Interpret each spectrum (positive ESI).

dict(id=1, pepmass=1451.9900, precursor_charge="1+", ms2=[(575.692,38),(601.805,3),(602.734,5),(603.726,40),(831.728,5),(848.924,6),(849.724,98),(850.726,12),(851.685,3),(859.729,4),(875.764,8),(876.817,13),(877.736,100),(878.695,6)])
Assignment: Ion formula probably C79H146NaO17P2+. This scan alone may not settle the call. Much of the strong signal is not assigned to this ion. It comes off at 66.8 min.

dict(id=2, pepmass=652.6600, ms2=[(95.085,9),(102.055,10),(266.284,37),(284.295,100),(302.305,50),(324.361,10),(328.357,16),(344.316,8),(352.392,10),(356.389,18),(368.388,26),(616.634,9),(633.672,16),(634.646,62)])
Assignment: Tentatively the lipid Cer 42:0;O2 (C42H85NO3, [M+H]+). (p = 0.52). It comes off at 67.0 min.
Fragment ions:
95.085: C7H11+
102.055: C4H8NO2+
266.284: C18H36N+
284.295: C18H38NO+
302.305: C18H40NO2+
324.361: C22H46N+
328.357: C21H46NO+
344.316: C20H42NO3+
352.392: C24H50N+
356.389: C23H50NO+
368.388: C24H50NO+
634.646: C42H84NO2+

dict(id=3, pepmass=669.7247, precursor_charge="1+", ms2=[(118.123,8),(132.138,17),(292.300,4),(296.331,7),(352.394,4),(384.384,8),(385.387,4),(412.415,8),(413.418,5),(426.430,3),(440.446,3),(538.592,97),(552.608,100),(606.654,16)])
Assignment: Likely inorganic or metal-containing ion. This scan alone may not settle the call. (p = 0.78). It comes off at 67.3 min.

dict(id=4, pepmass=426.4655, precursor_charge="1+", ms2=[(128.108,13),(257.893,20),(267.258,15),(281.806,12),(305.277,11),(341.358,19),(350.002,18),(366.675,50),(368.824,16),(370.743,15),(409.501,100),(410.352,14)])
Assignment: Composition C28H60NO+; not identified further. This scan alone may not settle the call. Much of the strong signal is not assigned to this ion. It comes off at 67.5 min.

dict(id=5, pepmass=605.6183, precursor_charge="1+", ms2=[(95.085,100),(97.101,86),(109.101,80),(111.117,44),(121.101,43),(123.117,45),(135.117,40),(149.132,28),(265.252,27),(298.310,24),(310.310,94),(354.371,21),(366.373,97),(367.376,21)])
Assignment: Small ions: 149.132 C11H17+, 135.117 C10H15+, 123.117 C9H15+, 121.101 C9H13+, 111.117 C8H15+, 109.101 C8H13+, 97.101 C7H13+, 95.085 C7H11+. It comes off at 67.7 min.

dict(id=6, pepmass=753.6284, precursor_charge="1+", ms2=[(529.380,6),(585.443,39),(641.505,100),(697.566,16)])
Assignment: Precursor loses C4H8 to 697.566. Ranked ion formulas (unconfirmed): C49H86O3P+ (96% of fragment height); C51H81N2O2+ (96% of fragment height). It comes off at 67.8 min.

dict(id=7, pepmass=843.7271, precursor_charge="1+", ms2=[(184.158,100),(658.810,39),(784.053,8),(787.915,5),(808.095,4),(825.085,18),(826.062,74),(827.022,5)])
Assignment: Ion formula probably C49H100N2O6P+. This scan alone may not settle the call. It comes off at 67.9 min.

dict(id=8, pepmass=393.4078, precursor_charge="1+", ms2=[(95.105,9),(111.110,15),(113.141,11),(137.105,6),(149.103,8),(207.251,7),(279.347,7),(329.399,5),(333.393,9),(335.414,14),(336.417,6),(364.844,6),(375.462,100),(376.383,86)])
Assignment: Composition C27H53O+; not identified further. This scan alone may not settle the call. It comes off at 68.0 min.

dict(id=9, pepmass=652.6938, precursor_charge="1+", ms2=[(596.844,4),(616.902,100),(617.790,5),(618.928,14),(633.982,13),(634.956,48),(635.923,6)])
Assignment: Likely inorganic or metal-containing ion. This scan alone may not settle the call. (p = 0.76). It comes off at 68.0 min.

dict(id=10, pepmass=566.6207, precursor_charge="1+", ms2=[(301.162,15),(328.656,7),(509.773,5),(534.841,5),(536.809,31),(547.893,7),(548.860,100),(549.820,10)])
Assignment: Likely inorganic or metal-containing ion. This scan alone may not settle the call. (p = 0.62). It comes off at 68.2 min.

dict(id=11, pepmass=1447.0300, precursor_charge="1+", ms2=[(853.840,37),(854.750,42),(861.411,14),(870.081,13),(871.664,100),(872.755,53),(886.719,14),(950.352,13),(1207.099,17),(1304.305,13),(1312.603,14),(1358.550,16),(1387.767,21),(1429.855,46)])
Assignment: Ion formula probably C79H150NO17P2+. This ion alone may not settle the call. Much of the strong signal is not assigned to this ion. It comes off at 68.6 min.

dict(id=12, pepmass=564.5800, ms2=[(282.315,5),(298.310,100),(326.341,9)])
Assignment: Ranked ion formulas (unconfirmed): C36H74N3O+ (100% of fragment height). It comes off at 68.8 min.

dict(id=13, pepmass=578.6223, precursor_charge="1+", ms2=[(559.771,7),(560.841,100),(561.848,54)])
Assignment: Ion formula probably C39H80NO+. It comes off at 68.8 min.

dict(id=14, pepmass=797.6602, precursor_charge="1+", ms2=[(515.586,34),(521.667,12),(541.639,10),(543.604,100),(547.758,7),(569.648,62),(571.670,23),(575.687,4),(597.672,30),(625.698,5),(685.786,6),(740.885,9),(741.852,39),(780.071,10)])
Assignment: Ion formula probably C49H90NaO6+. This scan alone may not settle the call. It comes off at 69.0 min.

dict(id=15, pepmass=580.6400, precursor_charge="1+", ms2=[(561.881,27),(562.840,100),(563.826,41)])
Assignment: Likely inorganic or metal-containing ion. (p = 0.80). It comes off at 69.0 min.

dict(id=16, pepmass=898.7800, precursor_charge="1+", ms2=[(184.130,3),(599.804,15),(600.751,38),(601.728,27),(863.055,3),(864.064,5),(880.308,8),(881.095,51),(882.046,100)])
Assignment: Composition C57H104NO6+; not identified further. This scan alone may not settle the call. Much of the strong signal is not assigned to this ion. It comes off at 69.6 min.

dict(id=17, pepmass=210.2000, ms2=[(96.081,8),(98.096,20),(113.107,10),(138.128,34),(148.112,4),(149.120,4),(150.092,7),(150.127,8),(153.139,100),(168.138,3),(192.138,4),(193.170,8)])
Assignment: Unassigned. It comes off at 69.8 min.

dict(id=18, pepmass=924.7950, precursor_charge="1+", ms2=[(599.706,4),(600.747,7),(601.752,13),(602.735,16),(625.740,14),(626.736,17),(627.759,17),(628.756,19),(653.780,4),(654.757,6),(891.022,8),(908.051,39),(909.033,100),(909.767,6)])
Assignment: Ion formula probably C59H106NO6+. This scan alone may not settle the call. Much of the strong signal is not assigned to this ion. It comes off at 70.5 min.

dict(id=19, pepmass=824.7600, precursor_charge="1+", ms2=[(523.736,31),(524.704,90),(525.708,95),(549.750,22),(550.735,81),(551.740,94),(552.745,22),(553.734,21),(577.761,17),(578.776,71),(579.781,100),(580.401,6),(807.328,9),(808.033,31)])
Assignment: Ion formula probably C51H100NO6+. What was isolated is the M+2 isotope of that ion. It comes off at 70.6 min.

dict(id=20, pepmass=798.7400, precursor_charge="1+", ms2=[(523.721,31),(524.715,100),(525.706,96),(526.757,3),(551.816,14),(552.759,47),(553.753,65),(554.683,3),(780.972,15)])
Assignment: Ion formula probably C49H98NO6+. What was isolated is the M+2 isotope of that ion. It comes off at 70.6 min.

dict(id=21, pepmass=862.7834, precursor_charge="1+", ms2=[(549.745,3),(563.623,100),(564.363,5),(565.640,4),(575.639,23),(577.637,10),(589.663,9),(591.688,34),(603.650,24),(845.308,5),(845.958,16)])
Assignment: Ion formula probably C54H104NO6+. It comes off at 71.0 min.

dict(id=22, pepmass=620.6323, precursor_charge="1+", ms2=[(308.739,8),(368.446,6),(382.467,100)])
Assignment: Ion formula probably C41H82NO2+. This scan alone may not settle the call. It comes off at 71.0 min.

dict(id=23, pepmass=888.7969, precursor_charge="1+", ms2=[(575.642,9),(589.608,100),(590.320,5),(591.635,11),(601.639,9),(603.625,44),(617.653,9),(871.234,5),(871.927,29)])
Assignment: Composition C56H106NO6+; not identified further. This scan alone may not settle the call. It comes off at 71.1 min.

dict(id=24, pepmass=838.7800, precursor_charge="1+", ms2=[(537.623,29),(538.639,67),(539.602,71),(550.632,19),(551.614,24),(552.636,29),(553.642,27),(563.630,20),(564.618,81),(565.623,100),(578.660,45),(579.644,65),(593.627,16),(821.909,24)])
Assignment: Ion formula probably C52H104NO6+. This scan alone may not settle the call. It comes off at 71.1 min.

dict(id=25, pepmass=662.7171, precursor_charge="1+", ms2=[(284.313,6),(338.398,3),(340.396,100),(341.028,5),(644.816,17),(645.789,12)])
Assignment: Ranked ion formulas (unconfirmed): C45H92NO+ (34% of fragment height). It comes off at 71.1 min.

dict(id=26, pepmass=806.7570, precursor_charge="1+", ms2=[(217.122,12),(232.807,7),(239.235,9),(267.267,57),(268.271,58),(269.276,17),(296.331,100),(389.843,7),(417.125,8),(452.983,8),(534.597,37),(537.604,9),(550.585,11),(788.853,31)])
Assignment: Ion formula probably C51H100NO5+. This scan alone may not settle the call. (p = 0.75). It comes off at 71.3 min.
Fragment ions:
217.122: C14H17O2+
267.267: C18H35O+
296.331: C20H42N+
534.597: C37H76N+

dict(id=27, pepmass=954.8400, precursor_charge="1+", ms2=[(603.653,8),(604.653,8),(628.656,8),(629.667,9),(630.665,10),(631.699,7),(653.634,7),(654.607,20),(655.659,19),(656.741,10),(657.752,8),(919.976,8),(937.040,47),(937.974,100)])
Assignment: Ion formula probably C61H112NO6+. This scan alone may not settle the call. Much of the strong signal is not assigned to this ion. It comes off at 71.3 min.

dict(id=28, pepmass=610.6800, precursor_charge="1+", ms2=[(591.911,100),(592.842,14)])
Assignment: Likely inorganic or metal-containing ion. This scan alone may not settle the call. (p = 0.66). It comes off at 71.3 min.

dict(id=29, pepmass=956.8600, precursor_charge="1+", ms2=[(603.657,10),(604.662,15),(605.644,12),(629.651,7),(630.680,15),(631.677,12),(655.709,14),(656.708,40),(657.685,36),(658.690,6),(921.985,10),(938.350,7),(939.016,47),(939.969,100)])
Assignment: Ion formula probably C61H114NO6+. Much of the strong signal is not assigned to this ion. It comes off at 71.7 min.

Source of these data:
Sample origin: Homo sapiens
MS platform: LTQ Orbitrap Velos
Preparation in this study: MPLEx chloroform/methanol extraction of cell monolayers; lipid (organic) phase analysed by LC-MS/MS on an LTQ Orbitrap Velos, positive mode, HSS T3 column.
This injection: material: primary human airway epithelial cells; treatment: mock infection; method: lipidomics LC-MS/MS positive mode, HSS T3 column, LTQ Orbitrap Velos; time: 48 h
Study: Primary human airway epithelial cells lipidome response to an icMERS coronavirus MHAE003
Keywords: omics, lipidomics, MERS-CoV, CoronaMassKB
